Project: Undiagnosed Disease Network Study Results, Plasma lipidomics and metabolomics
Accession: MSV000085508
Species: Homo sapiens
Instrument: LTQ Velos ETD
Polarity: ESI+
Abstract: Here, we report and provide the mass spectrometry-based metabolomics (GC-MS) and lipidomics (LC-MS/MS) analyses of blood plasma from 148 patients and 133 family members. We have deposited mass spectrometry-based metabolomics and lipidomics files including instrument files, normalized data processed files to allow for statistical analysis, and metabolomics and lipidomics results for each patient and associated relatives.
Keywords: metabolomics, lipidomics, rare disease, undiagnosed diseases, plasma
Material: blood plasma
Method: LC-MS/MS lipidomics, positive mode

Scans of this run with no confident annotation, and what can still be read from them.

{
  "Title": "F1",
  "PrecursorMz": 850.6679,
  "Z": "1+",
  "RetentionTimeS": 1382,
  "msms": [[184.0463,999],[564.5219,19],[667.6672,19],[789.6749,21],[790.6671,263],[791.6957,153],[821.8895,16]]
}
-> Ion formula probably C50H93NO7P+. A better scan would help confirm this.

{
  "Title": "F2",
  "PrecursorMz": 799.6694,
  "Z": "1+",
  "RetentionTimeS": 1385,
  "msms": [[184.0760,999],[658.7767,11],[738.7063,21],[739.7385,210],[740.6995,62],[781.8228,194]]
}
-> Likely the lipid SM 41:2;O2 (C46H91N2O6P, [M+H]+). Estimated probability 0.89.
Peak assignments: 184.0760: C12H10NO+

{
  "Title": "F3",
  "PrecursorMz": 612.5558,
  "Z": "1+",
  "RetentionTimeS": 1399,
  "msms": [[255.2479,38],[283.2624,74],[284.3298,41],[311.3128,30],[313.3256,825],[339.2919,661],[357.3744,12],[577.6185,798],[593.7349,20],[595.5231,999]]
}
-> Ion formula probably C37H74NO5+.

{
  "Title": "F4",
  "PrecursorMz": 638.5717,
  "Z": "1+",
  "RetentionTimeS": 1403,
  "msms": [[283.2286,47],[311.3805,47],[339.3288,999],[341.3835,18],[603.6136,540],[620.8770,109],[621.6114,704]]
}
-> Ion formula C39H76NO5+; adduct and structure open. A better scan would help confirm this. Some main peaks are unassigned, so the spectrum may be mixed.

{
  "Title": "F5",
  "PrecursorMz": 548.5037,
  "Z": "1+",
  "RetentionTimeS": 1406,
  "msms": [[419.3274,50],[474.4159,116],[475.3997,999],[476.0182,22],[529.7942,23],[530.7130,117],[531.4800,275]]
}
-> Ion formula C35H66NO3+; adduct and structure open. A better scan would help confirm this.

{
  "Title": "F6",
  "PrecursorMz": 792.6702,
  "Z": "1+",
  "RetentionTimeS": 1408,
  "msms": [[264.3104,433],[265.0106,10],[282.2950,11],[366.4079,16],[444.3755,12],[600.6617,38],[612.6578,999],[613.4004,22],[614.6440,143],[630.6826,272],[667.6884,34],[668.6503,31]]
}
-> Likely the lipid HexCer 42:2;O2 (C48H91NO8, [M+H-H2O]+). A better scan would help confirm this. Estimated probability 0.76.

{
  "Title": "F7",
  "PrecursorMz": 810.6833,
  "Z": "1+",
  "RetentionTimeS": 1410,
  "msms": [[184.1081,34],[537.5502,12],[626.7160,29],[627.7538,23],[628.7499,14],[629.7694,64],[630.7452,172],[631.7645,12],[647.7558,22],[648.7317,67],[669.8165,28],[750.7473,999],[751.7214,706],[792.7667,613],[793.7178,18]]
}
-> Ion formula probably C48H92NO8+. A better scan would help confirm this. Some main peaks are unassigned, so the spectrum may be mixed.

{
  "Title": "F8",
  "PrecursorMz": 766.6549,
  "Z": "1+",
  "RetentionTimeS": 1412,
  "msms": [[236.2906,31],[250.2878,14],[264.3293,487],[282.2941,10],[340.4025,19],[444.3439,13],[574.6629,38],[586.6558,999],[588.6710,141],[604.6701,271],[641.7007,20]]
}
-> Ion formula C46H88NO7+; adduct and structure open. A better scan would help confirm this. Some main peaks are unassigned, so the spectrum may be mixed.
